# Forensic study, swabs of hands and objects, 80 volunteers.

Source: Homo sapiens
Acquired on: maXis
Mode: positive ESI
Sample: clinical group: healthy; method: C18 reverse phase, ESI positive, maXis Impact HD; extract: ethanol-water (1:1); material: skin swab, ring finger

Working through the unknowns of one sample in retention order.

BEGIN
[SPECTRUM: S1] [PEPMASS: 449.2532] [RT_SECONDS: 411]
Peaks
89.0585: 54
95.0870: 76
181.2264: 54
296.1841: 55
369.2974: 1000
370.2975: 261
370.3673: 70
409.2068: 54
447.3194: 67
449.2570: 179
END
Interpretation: Precursor loses SO3 to 369.2974. Ion C20H42NaO7S+, likely [M+Na]+ of C20H42O7S; structure open. Class: Organic sulfuric acids and derivatives. Confidence 0.74.
Ranked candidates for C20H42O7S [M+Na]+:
  2-[2-(2-tetradecoxyethoxy)ethoxy]ethyl hydrogen sulfate, CCCCCCCCCCCCCCOCCOCCOCCOS(=O)(=O)O: 45%
  1,1,1-triethoxytetradecan-2-yl hydrogen sulfate, CCCCCCCCCCCCC(OS(=O)(=O)O)C(OCC)(OCC)OCC: 4%
  1-[2-(2-dodecoxyethoxy)ethoxy]butan-2-yl hydrogen sulfate, CCCCCCCCCCCCOCCOCCOCC(CC)OS(=O)(=O)O: 3%
  something else: 48%

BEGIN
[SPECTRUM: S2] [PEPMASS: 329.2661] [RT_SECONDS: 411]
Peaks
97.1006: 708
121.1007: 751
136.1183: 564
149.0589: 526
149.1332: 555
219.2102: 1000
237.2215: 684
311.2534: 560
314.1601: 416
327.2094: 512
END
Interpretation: Probably MG 16:1, C19H36O4, as [M+H]+.

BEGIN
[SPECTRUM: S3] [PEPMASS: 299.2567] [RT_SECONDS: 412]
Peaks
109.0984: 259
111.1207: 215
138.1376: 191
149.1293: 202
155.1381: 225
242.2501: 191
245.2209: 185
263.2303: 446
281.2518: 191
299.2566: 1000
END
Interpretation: Ion formula C18H35O3+; adduct and structure open. Much of the strong signal is not assigned to this ion.

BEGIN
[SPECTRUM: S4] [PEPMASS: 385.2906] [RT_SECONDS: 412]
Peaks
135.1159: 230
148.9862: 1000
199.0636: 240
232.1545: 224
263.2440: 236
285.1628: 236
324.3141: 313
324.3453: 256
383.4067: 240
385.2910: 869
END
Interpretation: Ion formula probably C20H42NaO5+. Another ion of the same compound would help confirm this. Much of the strong signal is not assigned to this ion.

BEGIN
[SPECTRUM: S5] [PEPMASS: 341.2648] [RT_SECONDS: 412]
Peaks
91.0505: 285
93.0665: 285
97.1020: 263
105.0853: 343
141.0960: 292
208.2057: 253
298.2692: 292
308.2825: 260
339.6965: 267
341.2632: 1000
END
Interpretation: Ion formula C18H38NaO4+; adduct and structure open. Another ion of the same compound would help confirm this.

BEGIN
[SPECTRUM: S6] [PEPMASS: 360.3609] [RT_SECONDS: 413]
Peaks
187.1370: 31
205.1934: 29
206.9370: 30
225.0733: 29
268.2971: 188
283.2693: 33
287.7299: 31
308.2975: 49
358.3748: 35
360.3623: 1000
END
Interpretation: Ion formula C25H46N+; adduct and structure open. A better scan would help confirm this.

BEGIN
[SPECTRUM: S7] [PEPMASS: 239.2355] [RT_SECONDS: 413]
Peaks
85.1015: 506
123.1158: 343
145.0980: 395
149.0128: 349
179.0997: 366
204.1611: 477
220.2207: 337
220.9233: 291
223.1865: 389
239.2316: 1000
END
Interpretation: Small ions: 123.1158 C9H15+, 85.1015 C6H13+.

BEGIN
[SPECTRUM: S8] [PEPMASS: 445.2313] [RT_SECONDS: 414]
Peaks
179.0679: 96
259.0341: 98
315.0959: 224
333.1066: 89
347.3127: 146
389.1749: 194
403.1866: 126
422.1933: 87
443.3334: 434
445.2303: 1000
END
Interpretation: Precursor loses C3H6 to 403.1866. Ion formula C20H39NaO7P+; adduct and structure open. Another ion of the same compound would help confirm this.

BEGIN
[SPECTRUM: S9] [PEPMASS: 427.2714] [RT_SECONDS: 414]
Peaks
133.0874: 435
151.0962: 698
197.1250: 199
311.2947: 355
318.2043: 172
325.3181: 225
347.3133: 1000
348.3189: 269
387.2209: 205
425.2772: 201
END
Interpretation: Precursor loses SO3 to 347.3133. Ion formula C20H43O7S+; adduct and structure open. A better scan would help confirm this. Much of the strong signal is not assigned to this ion.

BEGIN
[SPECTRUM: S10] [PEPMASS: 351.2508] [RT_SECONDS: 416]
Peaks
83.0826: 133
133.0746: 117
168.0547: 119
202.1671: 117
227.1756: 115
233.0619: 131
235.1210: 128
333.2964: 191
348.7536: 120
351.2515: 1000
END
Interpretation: Ion formula C19H36NaO4+; adduct and structure open. Another ion of the same compound would help confirm this. Much of the strong signal is not assigned to this ion.

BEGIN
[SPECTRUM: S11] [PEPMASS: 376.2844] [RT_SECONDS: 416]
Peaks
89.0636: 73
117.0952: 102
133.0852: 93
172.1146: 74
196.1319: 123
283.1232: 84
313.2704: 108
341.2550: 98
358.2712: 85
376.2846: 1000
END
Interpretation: Ion formula probably C23H38NO3+.

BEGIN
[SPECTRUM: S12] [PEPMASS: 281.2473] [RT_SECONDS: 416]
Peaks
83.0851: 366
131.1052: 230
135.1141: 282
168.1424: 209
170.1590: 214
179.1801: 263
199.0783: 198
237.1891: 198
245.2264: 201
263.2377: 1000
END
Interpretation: Precursor loses H2O to 263.2377, 2 H2O to 245.2264. Small ions: 83.0851 C6H11+.

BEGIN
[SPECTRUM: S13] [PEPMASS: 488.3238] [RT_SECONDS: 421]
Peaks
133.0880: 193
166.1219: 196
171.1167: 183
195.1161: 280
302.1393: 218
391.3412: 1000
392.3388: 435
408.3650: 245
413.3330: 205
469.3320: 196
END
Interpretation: Precursor loses SO3 to 408.3650. Small ions: 171.1167 C13H15+.

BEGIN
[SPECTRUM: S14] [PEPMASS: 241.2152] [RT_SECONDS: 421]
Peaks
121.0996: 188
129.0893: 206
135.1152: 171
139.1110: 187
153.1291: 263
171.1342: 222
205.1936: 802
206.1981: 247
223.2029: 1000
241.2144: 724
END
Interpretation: Precursor loses 2 H2O to 205.1936. Ion formula C15H29O2+; adduct and structure open. A better scan would help confirm this.

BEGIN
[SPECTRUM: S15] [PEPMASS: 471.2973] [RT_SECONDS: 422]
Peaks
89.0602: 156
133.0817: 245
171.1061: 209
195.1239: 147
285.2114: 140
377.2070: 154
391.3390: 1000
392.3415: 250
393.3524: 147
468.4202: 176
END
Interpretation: Precursor loses SO3 to 391.3390. Ion formula C22H47O8S+; adduct and structure open. A better scan would help confirm this.
